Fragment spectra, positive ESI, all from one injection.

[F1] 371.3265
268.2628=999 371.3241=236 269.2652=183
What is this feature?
Ion formula probably C21H43N2O3+. Confidence 0.77. Retention 5.3 min.

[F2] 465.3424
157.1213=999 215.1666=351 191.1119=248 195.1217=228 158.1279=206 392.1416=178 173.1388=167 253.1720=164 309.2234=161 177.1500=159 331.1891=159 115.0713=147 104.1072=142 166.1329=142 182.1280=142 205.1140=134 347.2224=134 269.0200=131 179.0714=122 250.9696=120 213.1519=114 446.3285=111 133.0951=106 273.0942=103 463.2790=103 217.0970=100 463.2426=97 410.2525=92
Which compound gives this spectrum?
Ion formula probably C24H49O8+. A better scan would help confirm this. Some main peaks are unassigned, so the spectrum may be mixed. Retention 5.4 min.

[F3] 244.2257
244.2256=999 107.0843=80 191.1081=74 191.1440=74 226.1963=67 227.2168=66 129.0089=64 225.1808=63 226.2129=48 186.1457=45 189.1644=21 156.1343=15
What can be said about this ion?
The ion is C14H30NO2+. A better scan would help confirm this. Retention 5.4 min.

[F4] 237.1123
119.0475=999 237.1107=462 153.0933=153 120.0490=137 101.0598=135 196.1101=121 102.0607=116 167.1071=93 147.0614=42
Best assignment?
The ion is C13H17O4+. A better scan would help confirm this. Some main peaks are unassigned, so the spectrum may be mixed. Retention 5.5 min.

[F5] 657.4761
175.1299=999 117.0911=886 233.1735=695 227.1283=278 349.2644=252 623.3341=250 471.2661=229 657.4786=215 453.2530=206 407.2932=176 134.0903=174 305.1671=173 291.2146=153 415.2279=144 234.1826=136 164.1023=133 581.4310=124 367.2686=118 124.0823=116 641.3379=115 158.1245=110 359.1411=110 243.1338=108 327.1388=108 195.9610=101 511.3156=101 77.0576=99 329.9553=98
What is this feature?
The ion is C33H69O12+. A better scan would help confirm this. Some main peaks are unassigned, so the spectrum may be mixed. Retention 5.3 min.

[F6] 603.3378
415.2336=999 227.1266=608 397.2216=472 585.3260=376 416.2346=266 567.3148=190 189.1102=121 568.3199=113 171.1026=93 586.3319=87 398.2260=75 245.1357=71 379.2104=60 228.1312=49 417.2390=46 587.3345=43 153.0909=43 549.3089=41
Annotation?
Ion formula probably C30H51O12+. Retention 5.3 min.

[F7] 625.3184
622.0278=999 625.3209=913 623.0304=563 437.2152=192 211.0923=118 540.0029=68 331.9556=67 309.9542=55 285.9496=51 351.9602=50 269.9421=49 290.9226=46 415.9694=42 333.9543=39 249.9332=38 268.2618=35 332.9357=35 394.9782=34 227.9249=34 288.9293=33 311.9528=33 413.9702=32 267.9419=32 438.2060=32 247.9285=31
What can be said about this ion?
Ion formula probably C30H50NaO12+. A better scan would help confirm this. Some main peaks are unassigned, so the spectrum may be mixed. Retention 5.3 min.

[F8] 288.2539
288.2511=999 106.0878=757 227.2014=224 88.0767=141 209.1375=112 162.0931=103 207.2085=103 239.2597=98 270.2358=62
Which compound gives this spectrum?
The ion is C16H34NO3+. A better scan would help confirm this. Retention 5.3 min.

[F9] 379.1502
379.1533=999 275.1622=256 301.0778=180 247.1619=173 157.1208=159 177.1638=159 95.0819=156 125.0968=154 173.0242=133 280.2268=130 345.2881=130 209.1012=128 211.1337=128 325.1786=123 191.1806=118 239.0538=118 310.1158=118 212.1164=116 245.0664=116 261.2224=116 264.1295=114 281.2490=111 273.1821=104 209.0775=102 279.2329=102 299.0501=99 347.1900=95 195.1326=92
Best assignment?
Ion formula probably C21H24NaO5+. Another ion of the same compound would help confirm this. Retention 5.5 min.

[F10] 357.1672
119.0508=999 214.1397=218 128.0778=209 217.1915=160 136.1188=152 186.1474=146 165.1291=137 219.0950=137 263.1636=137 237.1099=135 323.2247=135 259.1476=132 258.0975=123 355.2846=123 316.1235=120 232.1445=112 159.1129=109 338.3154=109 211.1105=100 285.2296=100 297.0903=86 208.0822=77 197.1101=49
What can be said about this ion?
Ion formula probably C21H25O5+. A better scan would help confirm this. Some main peaks are unassigned, so the spectrum may be mixed. Retention 5.5 min.

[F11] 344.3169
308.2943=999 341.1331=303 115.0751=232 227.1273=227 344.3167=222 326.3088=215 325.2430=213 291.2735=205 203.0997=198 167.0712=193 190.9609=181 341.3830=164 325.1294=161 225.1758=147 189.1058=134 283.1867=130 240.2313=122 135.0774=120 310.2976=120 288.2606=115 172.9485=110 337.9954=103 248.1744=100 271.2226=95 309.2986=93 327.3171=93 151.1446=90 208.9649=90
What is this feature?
The ion is C20H42NO3+. Some main peaks are unassigned, so the spectrum may be mixed. Retention 5.4 min.

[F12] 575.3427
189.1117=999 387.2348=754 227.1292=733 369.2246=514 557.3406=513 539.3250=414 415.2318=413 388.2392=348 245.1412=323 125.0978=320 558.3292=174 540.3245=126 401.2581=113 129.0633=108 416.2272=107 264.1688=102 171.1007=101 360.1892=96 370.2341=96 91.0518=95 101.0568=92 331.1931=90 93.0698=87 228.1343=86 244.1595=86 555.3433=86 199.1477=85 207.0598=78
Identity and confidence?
Ion formula probably C29H51O11+. Retention 5.3 min.

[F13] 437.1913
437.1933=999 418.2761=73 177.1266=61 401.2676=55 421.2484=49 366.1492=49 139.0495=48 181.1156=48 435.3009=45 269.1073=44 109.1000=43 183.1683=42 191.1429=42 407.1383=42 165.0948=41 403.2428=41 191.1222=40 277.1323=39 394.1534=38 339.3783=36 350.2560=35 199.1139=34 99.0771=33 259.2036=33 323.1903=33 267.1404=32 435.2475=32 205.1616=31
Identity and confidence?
Ion formula probably C24H30NaO6+. Another ion of the same compound would help confirm this. Retention 5.3 min.

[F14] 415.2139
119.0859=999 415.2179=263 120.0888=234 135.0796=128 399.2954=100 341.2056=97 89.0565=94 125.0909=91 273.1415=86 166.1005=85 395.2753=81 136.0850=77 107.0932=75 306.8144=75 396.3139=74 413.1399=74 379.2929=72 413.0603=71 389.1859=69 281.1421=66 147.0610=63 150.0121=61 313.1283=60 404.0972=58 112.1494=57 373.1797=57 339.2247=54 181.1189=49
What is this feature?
Ion C24H31O6+, likely [M+H]+ of C24H30O6; structure open. A better scan would help confirm this. Confidence 0.76. Retention 5.3 min.

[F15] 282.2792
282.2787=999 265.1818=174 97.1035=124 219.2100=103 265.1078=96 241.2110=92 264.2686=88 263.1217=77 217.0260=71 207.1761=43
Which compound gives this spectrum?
Ion C18H36NO+, likely [M+H]+ of C18H35NO; structure open. Retention 5.5 min.

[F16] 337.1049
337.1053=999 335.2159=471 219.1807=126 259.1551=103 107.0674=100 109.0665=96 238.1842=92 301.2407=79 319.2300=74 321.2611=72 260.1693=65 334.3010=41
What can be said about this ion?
Ion formula probably C18H18NaO5+. Another ion of the same compound would help confirm this. Retention 5.4 min.

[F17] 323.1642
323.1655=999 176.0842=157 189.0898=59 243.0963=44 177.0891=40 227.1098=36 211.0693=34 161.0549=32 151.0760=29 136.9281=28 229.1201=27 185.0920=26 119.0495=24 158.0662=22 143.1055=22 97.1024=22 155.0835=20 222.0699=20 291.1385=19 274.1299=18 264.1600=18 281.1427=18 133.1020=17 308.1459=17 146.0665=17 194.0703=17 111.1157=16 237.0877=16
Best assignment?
Ion formula probably C21H23O3+. Retention 5.3 min.

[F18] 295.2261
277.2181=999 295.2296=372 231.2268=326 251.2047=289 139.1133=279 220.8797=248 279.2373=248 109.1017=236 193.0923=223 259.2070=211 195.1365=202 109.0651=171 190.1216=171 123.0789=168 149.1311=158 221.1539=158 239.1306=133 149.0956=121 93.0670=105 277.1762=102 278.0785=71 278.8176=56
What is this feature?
The ion is C18H31O3+. Retention 5.3 min.

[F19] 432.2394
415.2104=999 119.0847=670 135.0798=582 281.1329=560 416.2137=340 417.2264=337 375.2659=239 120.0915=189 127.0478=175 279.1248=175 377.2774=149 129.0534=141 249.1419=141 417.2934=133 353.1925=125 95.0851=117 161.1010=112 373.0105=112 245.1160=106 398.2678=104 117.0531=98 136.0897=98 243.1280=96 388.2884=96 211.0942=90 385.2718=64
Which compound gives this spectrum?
The ion is C24H34NO6+. A better scan would help confirm this. Retention 5.2 min.

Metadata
Species: Homo sapiens
Instrument: maXis
Preparation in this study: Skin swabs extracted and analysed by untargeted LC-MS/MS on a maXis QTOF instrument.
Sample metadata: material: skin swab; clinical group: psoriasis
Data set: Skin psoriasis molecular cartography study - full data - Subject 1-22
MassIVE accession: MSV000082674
